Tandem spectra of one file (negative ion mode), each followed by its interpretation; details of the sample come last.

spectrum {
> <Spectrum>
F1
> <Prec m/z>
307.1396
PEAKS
m/z:161.0243 | rel_int:100 | ann:C9H5O3-
m/z:307.1401 | rel_int:64 | ann:precursor
m/z:215.0922 | rel_int:44
m/z:133.0295 | rel_int:35 | ann:C8H5O2-
m/z:135.0452 | rel_int:34 | ann:C8H7O2-
m/z:179.0349 | rel_int:28
m/z:85.0294 | rel_int:17 | ann:C4H5O2-
m/z:59.0138 | rel_int:15 | ann:C2H3O2-
m/z:143.0713 | rel_int:15 | ann:C7H11O3-
m/z:71.0137 | rel_int:12 | ann:C3H3O2-
m/z:277.0825 | rel_int:9
m/z:169.0868 | rel_int:9 | ann:C9H13O3-
m/z:153.0920 | rel_int:8 | ann:C9H13O2-
m/z:233.1034 | rel_int:8 | ann:C10H17O6-
m/z:73.0294 | rel_int:5 | ann:C3H5O2-
m/z:203.0343 | rel_int:5
m/z:162.0278 | rel_int:4
m/z:289.0730 | rel_int:4
}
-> Ion formula probably C13H23O8-. Energy setting: 27.5.

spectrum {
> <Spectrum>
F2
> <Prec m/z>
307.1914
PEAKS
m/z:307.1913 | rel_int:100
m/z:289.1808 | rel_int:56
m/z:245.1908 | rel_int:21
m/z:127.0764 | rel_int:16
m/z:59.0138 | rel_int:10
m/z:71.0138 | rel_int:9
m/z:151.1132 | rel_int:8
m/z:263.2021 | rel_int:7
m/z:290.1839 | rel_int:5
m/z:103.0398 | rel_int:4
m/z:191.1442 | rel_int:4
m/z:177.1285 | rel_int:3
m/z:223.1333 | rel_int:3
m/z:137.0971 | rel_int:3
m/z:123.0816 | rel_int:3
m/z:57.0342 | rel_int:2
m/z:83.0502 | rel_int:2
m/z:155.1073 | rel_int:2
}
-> Ion formula C18H27O4-; adduct and structure open. Energy setting: 27.5.

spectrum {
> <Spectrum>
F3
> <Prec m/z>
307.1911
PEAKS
m/z:307.1914 | rel_int:100 | ann:precursor
m/z:289.1807 | rel_int:78
m/z:71.0138 | rel_int:65 | ann:C3H3O2-
m/z:209.1183 | rel_int:39 | ann:C12H17O3-
m/z:245.1910 | rel_int:38 | ann:C17H25O-
m/z:59.0138 | rel_int:29 | ann:C2H3O2-
m/z:103.0400 | rel_int:27 | ann:C4H7O3-
m/z:247.0820 | rel_int:21
m/z:157.0504 | rel_int:17 | ann:C7H9O4-
m/z:263.2009 | rel_int:17
m/z:125.0969 | rel_int:11 | ann:C8H13O-
m/z:165.1284 | rel_int:11 | ann:C11H17O-
m/z:181.1228 | rel_int:11
m/z:97.0658 | rel_int:10 | ann:C6H9O-
m/z:191.1444 | rel_int:10 | ann:C13H19O-
m/z:137.0972 | rel_int:9 | ann:C9H13O-
m/z:123.0448 | rel_int:9 | ann:C7H7O2-
m/z:163.1127 | rel_int:8 | ann:C11H15O-
}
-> Ion formula C18H27O4-; adduct and structure open. Energy setting: 27.5.

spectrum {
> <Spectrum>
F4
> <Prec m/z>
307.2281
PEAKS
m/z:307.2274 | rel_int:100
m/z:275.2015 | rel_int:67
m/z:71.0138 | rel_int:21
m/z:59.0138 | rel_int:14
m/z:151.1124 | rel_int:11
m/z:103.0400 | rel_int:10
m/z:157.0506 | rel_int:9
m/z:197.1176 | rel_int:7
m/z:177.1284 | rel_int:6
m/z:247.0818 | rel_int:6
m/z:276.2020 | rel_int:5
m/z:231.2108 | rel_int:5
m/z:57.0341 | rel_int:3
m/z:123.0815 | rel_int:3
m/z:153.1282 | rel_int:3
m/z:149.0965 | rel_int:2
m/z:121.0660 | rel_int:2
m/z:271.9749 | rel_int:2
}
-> Ion formula C19H31O3-; adduct and structure open. Energy setting: 27.5.

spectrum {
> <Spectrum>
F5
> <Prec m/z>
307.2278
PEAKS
m/z:307.2276 | rel_int:100 | ann:precursor
m/z:71.0138 | rel_int:2 | ann:C3H3O2-
m/z:103.0402 | rel_int:1 | ann:C4H7O3-
m/z:59.0137 | rel_int:1 | ann:C2H3O2-
m/z:96.9602 | rel_int:1
m/z:157.0502 | rel_int:1
m/z:247.0835 | rel_int:1
m/z:289.1815 | rel_int:1
}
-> Ion formula probably C19H31O3-. Energy setting: 27.5.

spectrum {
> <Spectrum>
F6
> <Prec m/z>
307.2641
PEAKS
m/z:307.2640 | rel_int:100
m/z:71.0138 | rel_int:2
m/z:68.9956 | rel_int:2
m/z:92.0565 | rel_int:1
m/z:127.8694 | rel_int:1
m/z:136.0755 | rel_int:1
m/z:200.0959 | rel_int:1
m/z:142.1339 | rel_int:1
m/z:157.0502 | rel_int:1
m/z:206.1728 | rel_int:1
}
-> Ion C20H35O2-, likely [M-H]- of C20H36O2; structure open. Energy setting: 27.5.

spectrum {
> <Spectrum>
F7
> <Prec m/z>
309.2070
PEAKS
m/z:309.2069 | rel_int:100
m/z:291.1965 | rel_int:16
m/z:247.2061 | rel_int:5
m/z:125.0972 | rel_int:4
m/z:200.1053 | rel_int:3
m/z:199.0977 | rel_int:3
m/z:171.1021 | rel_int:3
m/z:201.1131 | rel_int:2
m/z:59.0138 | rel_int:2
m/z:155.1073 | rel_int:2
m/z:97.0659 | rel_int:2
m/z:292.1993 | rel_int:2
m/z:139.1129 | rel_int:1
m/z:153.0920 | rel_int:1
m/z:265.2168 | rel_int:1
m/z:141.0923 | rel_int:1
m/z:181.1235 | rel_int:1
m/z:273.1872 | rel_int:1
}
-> Ion formula C18H29O4-; adduct and structure open. Energy setting: 27.5.

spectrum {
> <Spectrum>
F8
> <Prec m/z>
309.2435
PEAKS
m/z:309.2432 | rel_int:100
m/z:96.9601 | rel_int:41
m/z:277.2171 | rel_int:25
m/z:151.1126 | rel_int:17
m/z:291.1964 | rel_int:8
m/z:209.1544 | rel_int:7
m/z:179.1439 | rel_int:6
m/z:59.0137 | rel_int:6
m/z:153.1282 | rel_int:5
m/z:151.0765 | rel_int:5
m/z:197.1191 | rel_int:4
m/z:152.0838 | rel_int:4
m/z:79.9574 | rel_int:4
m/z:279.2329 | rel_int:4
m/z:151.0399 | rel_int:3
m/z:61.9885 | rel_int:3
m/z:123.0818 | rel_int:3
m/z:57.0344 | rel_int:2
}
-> Ion formula C19H33O3-; adduct and structure open. Energy setting: 27.5.

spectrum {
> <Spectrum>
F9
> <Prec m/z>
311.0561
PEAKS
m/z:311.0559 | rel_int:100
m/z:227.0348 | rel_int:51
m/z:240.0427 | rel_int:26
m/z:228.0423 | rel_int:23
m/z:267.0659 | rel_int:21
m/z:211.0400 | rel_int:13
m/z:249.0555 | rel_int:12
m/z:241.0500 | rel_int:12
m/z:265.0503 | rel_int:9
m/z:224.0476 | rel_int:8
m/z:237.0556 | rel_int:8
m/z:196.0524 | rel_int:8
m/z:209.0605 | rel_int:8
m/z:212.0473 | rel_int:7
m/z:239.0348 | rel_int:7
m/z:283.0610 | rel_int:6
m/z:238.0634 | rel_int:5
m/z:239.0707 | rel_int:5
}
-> Ion formula C17H11O6-; adduct and structure open. Energy setting: 27.5.

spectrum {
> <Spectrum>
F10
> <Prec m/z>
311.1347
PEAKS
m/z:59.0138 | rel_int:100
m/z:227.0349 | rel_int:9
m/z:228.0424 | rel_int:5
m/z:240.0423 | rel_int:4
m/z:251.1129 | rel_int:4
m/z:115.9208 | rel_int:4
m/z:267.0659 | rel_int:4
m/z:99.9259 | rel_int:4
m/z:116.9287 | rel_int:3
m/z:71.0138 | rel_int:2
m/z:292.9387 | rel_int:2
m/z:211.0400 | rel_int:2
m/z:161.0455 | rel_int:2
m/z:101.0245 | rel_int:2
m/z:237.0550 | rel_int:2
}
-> Small ions: 59.0138 C2H3O2-. Candidate ion formulas, none certain: C12H23O9- (score 0.43, explains 34%). Energy setting: 27.5.

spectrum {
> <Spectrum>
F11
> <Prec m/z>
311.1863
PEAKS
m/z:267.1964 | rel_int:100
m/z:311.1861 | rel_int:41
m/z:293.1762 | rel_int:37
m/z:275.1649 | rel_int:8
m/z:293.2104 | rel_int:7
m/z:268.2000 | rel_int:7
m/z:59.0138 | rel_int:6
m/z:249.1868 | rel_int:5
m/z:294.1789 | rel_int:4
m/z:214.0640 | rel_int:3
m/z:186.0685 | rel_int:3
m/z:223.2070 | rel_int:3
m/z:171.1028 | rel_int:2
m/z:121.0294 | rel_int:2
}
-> Ion C17H27O5-, likely [M-H]- of C17H28O5; structure open. Energy setting: 27.5.

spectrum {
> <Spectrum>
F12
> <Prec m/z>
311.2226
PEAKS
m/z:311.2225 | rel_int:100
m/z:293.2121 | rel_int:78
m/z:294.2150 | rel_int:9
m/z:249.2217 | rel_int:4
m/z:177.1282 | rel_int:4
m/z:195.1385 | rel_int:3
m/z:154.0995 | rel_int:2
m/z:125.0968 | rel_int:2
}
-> Ion formula probably C18H31O4-. This spectrum alone may not be enough to confirm it. Energy setting: 27.5.

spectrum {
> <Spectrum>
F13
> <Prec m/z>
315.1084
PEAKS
m/z:153.0556 | rel_int:100 | ann:C8H9O3-
m/z:123.0452 | rel_int:76 | ann:C7H7O2-
m/z:154.0588 | rel_int:5
m/z:315.1085 | rel_int:3 | ann:precursor
m/z:124.0485 | rel_int:3
}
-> Tentatively Cimidahurinine, OCCc1ccc(O)c(OC2OC(CO)C(O)C(O)C2O)c1 or a related isomer (C14H20O8, [M-H]-). Energy setting: 27.5.
Ranked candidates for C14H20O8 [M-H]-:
  2-Hydroxy-4-(2-hydroxyethyl)phenyl-beta-D-glucopyranoside, OCCc1ccc(OC2OC(CO)C(O)C(O)C2O)c(O)c1 (10%)
  Cimidahurinine, OCCc1ccc(O)c(OC2OC(CO)C(O)C(O)C2O)c1 (5%)
  other (85%)

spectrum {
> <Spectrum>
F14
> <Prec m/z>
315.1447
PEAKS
m/z:315.1449 | rel_int:100 | ann:precursor
m/z:285.1342 | rel_int:88
m/z:171.1026 | rel_int:57 | ann:C9H15O3-
m/z:197.1182 | rel_int:40 | ann:C11H17O3-
m/z:169.1234 | rel_int:26 | ann:C10H17O2-
m/z:85.0295 | rel_int:20 | ann:C4H5O2-
m/z:71.0138 | rel_int:13 | ann:C3H3O2-
m/z:72.9930 | rel_int:11 | ann:C2HO3-
m/z:59.0138 | rel_int:10 | ann:C2H3O2-
m/z:241.1082 | rel_int:10 | ann:C12H17O5-
m/z:241.1443 | rel_int:6
m/z:286.1372 | rel_int:6
m/z:115.0398 | rel_int:5 | ann:C5H7O3-
m/z:87.0088 | rel_int:5 | ann:C3H3O3-
m/z:221.1181 | rel_int:5 | ann:C13H17O3-
m/z:223.1342 | rel_int:5 | ann:C13H19O3-
m/z:57.0343 | rel_int:4 | ann:C3H5O-
m/z:172.1060 | rel_int:3
}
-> Ion formula probably C15H23O7-. Energy setting: 27.5.

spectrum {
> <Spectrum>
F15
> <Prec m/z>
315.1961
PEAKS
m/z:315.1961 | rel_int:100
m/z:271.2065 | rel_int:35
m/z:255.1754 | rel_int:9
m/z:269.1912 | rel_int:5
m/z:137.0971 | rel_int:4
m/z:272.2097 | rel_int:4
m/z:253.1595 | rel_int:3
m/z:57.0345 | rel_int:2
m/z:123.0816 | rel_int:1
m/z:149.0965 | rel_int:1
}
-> Ion formula C20H27O3-; adduct and structure open. Energy setting: 27.5.

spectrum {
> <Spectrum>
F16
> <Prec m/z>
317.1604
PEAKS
m/z:317.1603 | rel_int:100 | ann:precursor
m/z:225.1130 | rel_int:97
m/z:243.1235 | rel_int:93
m/z:207.1024 | rel_int:54 | ann:C12H15O3-
m/z:181.1234 | rel_int:49 | ann:C11H17O2-
m/z:199.1337 | rel_int:39 | ann:C11H19O3-
m/z:99.0087 | rel_int:33 | ann:C4H3O3-
m/z:163.1129 | rel_int:19 | ann:C11H15O-
m/z:125.0973 | rel_int:12 | ann:C8H13O-
m/z:59.0137 | rel_int:8 | ann:C2H3O2-
m/z:226.1161 | rel_int:8
m/z:97.0296 | rel_int:7 | ann:C5H5O2-
m/z:244.1266 | rel_int:7
m/z:71.0138 | rel_int:7 | ann:C3H3O2-
m/z:71.0501 | rel_int:6 | ann:C4H7O-
m/z:273.1249 | rel_int:6
m/z:208.1053 | rel_int:4
m/z:97.0659 | rel_int:4
}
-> Ion formula C15H25O7-; adduct and structure open. Energy setting: 27.5.

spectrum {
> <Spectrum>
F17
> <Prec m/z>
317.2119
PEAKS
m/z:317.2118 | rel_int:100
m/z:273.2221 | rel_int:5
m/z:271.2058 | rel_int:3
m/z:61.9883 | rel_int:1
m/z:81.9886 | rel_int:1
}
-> Ion formula C20H29O3-; adduct and structure open. Energy setting: 27.5.

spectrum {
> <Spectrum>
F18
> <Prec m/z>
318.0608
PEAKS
m/z:150.0421 | rel_int:100
m/z:282.0842 | rel_int:77
m/z:133.0156 | rel_int:23
m/z:112.9856 | rel_int:6
m/z:108.0205 | rel_int:5 | ann:C4H2N3O-
m/z:283.0869 | rel_int:4
m/z:318.0587 | rel_int:4 | ann:precursor
m/z:68.9957 | rel_int:3
m/z:107.0362 | rel_int:3
m/z:151.0452 | rel_int:2
m/z:126.0307 | rel_int:2
m/z:80.9651 | rel_int:2
}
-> [M+Cl]- of C10H13N5O5, probably Guanosine, Nc1nc2c(ncn2C2OC(CO)C(O)C2O)c(=O)[nH]1. Energy setting: 27.5.
Ranked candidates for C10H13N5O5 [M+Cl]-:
  Guanosine, Nc1nc2c(ncn2C2OC(CO)C(O)C2O)c(=O)[nH]1 (87%)
  other (13%)

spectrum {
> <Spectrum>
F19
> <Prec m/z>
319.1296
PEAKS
m/z:209.1181 | rel_int:100
m/z:138.0560 | rel_int:88 | ann:C7H8NO2-
m/z:136.0767 | rel_int:79 | ann:C8H10NO-
m/z:201.1131 | rel_int:63
m/z:257.1292 | rel_int:23
m/z:96.9601 | rel_int:22
m/z:184.0612 | rel_int:22
m/z:163.0399 | rel_int:17 | ann:C9H7O3-
m/z:122.0611 | rel_int:16 | ann:C7H8NO-
m/z:124.0405 | rel_int:14 | ann:C6H6NO2-
m/z:123.0327 | rel_int:14 | ann:C6H5NO2-•
m/z:119.0502 | rel_int:12 | ann:C8H7O-
m/z:91.0400 | rel_int:11 | ann:C3H7O3-
m/z:112.0405 | rel_int:11 | ann:C5H6NO2-
m/z:174.0769 | rel_int:11 | ann:C7H12NO4-
m/z:59.0138 | rel_int:9 | ann:C2H3O2-
m/z:121.0534 | rel_int:8
m/z:137.0608 | rel_int:8 | ann:C8H9O2-
}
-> Ion formula probably C16H19N2O5-. Energy setting: 27.5.

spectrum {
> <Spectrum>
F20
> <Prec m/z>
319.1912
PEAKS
m/z:319.1910 | rel_int:100 | ann:precursor
m/z:291.1965 | rel_int:19
m/z:137.0972 | rel_int:18 | ann:C9H13O-
m/z:149.0971 | rel_int:8 | ann:C10H13O-
m/z:275.2012 | rel_int:7
m/z:204.1155 | rel_int:5 | ann:C13H16O2-•
m/z:219.1390 | rel_int:4 | ann:C14H19O2-
m/z:125.0972 | rel_int:2 | ann:C8H13O-
m/z:57.0345 | rel_int:2 | ann:C3H5O-
m/z:203.1440 | rel_int:2 | ann:C14H19O-
m/z:292.1996 | rel_int:2
m/z:121.0657 | rel_int:2 | ann:C8H9O-
m/z:219.1737 | rel_int:1
m/z:257.1909 | rel_int:1
m/z:59.0136 | rel_int:1 | ann:C2H3O2-
m/z:259.1698 | rel_int:1
m/z:138.1005 | rel_int:1
m/z:241.1595 | rel_int:1
}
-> Ion C19H27O4-, likely [M-H]- of C19H28O4; structure open. Energy setting: 27.5.
Ranked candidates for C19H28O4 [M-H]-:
  CC1(C(=O)O)CCCC2(C)C1CC(=O)C13CC(O)C(CCC12)C3 (4%)
  CC(CCC1=CC(=O)CC2C(C)(C=O)CCCC12C)CC(=O)O (in silico) (3%)
  Tagalsin R, CC1(C(=O)O)CCC2(C)C(CCC3(C)C(=CO)C(=O)CCC32)C1 (3%)
  other (90%)

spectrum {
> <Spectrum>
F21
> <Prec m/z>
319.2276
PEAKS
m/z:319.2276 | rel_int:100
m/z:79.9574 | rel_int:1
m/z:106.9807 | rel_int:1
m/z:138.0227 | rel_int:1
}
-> Ion formula probably C20H31O3-. Energy setting: 27.5.

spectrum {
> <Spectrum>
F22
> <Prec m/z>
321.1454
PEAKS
m/z:303.1348 | rel_int:100
m/z:159.0662 | rel_int:77 | ann:C7H11O4-
m/z:97.0659 | rel_int:36 | ann:C6H9O-
m/z:140.0717 | rel_int:27 | ann:C7H10NO2-
m/z:134.0612 | rel_int:17 | ann:C8H8NO-
m/z:59.0138 | rel_int:16 | ann:C2H3O2-
m/z:164.0715 | rel_int:13 | ann:C9H10NO2-
m/z:162.0560 | rel_int:13 | ann:C9H8NO2-
m/z:122.0610 | rel_int:10 | ann:C7H8NO-
m/z:183.0665 | rel_int:10 | ann:C9H11O4-
m/z:61.9883 | rel_int:9
m/z:164.0357 | rel_int:9 | ann:C8H6NO3-
m/z:166.0510 | rel_int:8 | ann:C8H8NO3-
m/z:167.0593 | rel_int:8
m/z:85.0293 | rel_int:7 | ann:C4H5O2-
m/z:136.0768 | rel_int:7 | ann:C8H10NO-
m/z:71.0137 | rel_int:7 | ann:C3H3O2-
m/z:101.0243 | rel_int:7 | ann:C4H5O3-
}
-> Ion formula probably C16H21N2O5-. Energy setting: 27.5.

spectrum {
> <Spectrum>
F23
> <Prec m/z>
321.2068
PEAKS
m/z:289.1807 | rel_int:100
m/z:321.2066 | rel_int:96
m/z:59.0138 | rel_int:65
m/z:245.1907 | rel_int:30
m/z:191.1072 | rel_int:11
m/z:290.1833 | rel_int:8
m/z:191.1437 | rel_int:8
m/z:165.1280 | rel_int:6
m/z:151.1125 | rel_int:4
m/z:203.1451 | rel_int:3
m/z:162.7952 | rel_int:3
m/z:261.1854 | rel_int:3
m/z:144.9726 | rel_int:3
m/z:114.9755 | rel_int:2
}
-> Ion formula C19H29O4-; adduct and structure open. Energy setting: 27.5.

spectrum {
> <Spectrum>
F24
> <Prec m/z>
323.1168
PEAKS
m/z:90.9860 | rel_int:100 | ann:C2H3O2S-
m/z:173.1005 | rel_int:84 | ann:C9H17OS-
m/z:191.1112 | rel_int:70 | ann:C9H19O2S-
m/z:323.1178 | rel_int:47 | ann:precursor
m/z:179.0018 | rel_int:46 | ann:C5H7O5S-
m/z:261.1164 | rel_int:39
m/z:87.0089 | rel_int:26 | ann:C3H3O3-
m/z:279.1271 | rel_int:25
m/z:59.0138 | rel_int:23 | ann:C2H3O2-
m/z:217.0902 | rel_int:23 | ann:C10H17O3S-
m/z:235.1007 | rel_int:20
m/z:305.1068 | rel_int:16 | ann:C13H21O6S-
m/z:189.0671 | rel_int:11
m/z:161.0454 | rel_int:11 | ann:C6H9O5-
m/z:71.0137 | rel_int:10 | ann:C3H3O2-
m/z:150.0556 | rel_int:9
m/z:57.0345 | rel_int:8 | ann:C3H5O-
m/z:135.0120 | rel_int:8 | ann:C4H7O3S-
}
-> Ion formula probably C13H23O7S-. Energy setting: 27.5.

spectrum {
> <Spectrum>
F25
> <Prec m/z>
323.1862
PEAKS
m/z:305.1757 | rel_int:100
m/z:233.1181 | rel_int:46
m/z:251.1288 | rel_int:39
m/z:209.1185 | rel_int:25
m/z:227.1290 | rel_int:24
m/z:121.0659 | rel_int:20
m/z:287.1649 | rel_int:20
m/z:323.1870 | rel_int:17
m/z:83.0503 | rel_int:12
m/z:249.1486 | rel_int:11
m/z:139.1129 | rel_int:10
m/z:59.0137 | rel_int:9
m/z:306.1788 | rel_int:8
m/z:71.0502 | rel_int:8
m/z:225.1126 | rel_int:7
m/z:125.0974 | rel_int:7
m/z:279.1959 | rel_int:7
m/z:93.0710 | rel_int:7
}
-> Ion formula C18H27O5-; adduct and structure open. Energy setting: 27.5.

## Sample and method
Organism listed for the study: Canna indica
Instrument: Q Exactive
Data set: Reference metabolome of Canna indica, several tissues, redundant spectra removed
